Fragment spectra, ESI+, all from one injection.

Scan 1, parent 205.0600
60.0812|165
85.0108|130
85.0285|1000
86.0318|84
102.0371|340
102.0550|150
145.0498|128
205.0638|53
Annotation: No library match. No confident formula. Low-mass fragments fit 145.0498 C6H9O4+, 102.0550 C4H8NO2+, 85.0285 C4H5O2+. Commonly read as 85.0285 (the acylcarnitine marker), though other structures fit. RT 0.5 min.

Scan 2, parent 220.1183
58.0657|151 C3H8N+ (loss of C6H10O5)
60.0450|252 C2H6NO+ (loss of C7H12O4)
86.0967|159 C5H12N+ (loss of C4H6O5)
90.0551|1000 C3H8NO2+ (loss of C6H10O3)
116.0531|433
132.1018|135 C6H14NO2+ (loss of C3H4O3)
184.0975|154 C9H14NO3+ (loss of 2 H2O)
202.0532|140
202.1078|159 C9H16NO4+ (loss of H2O)
220.1187|160 precursor
Annotation: Ion C9H18NO5+, likely [M+H]+ of C9H17NO5; structure open. Estimated probability 0.79. RT 0.5 min.
Possible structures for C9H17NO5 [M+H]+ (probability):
  pantothenic acid, CC(C)(CO)C(O)C(=O)NCCC(=O)O (0.34)
  other (0.66)

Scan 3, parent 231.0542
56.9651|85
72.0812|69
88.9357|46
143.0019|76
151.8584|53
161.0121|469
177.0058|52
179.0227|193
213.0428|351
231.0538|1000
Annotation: Reads as metal adduct ion. Estimated probability 0.57. RT 2.2 min.

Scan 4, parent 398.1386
86.0966|60 C5H12N+
91.0543|1000 C7H7+
92.0576|47
130.0293|48
135.1102|56
143.0662|49
166.0688|268 C9H12NS+
252.0692|111 C12H14NO3S+ (loss of C5H10N2O3)
Annotation: [M+H]+ of C17H23N3O6S; probably S-Benzylglutathione, NC(CCC(=O)NC(CSCc1ccccc1)C(=O)NCC(=O)O)C(=O)O or a near isomer. Class: Carboxylic acids and derivatives. Estimated probability 0.74. RT 2.6 min.
Possible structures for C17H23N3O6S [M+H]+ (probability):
  S-Benzylglutathione, NC(CCC(=O)NC(CSCc1ccccc1)C(=O)NCC(=O)O)C(=O)O (0.74)
  other (0.26)

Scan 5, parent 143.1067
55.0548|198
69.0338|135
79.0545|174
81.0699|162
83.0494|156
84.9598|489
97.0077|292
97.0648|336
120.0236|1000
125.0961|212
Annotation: Ion formula probably C8H15O2+. Much of the strong signal is not assigned to this ion. RT 3.0 min.

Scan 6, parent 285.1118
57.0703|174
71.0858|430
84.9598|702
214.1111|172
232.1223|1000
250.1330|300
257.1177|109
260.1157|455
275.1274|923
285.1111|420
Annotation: Likely calcium adduct ion: CaC11H21N2O4+. Estimated probability 0.53. RT 4.6 min.

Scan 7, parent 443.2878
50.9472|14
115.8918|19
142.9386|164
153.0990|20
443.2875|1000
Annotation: Composition C24H40N2NaO4+; not identified further. Another ion of the same compound would help confirm this. RT 5.3 min.

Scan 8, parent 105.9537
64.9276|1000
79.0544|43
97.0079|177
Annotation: Reads as inorganic or metal-containing ion. Estimated probability 0.80. RT 5.5 min.

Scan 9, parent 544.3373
86.0967|129 C5H12N+
104.1069|1000 C5H14NO+
122.8511|68
146.9823|154 C2H5NaO4P+
227.1862|80
379.1287|64
414.0484|67
419.3728|70
465.7908|68
485.2627|130 C23H43NaO7P+ (loss of C3H9N)
Annotation: A weak lead: LPC 18:1, C26H52NO7P, [M+Na]+. Estimated probability 0.64. RT 6.4 min.

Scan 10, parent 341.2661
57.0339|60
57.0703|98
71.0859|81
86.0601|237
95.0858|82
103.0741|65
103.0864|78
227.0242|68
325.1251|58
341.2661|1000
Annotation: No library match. No confident formula. Low-mass fragments fit 103.0864 C4H11N2O+, 95.0858 C7H11+, 86.0601 C4H8NO+, 71.0859 C5H11+, 57.0703 C4H9+, 57.0339 C3H5O+. RT 7.1 min.

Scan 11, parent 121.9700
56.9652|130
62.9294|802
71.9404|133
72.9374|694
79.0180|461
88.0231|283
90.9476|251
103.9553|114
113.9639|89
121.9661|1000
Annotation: Reads as inorganic or metal-containing ion. Estimated probability 0.80. RT 7.7 min.

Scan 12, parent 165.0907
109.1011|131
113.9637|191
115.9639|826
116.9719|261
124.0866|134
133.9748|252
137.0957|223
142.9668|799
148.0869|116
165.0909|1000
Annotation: Composition C10H13O2+; not identified further. Much of the strong signal is not assigned to this ion. RT 8.5 min.

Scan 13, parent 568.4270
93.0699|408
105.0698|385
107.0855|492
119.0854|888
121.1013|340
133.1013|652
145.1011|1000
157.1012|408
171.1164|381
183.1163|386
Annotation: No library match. Tentative formulas, best first: C36H59NO2P+, score 0.14. Low-mass fragments fit 171.1164 C13H15+, 157.1012 C12H13+, 145.1011 C11H13+, 133.1013 C10H13+, 121.1013 C9H13+, 119.0854 C9H11+, 107.0855 C8H11+, 105.0698 C8H9+, 93.0699 C7H9+. RT 9.0 min.

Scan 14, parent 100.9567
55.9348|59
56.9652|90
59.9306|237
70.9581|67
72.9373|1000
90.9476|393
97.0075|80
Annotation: Reads as inorganic or metal-containing ion. Estimated probability 0.80. RT 12.1 min.

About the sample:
Organism: Rattus
Mass spectrometer: Q Exactive
Preparation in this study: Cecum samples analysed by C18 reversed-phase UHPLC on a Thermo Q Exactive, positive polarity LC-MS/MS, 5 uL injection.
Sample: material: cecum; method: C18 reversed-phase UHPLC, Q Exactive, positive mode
Study: SEED - Rat Cecum
Tags: SEED, CMI, rat, cecum
Repository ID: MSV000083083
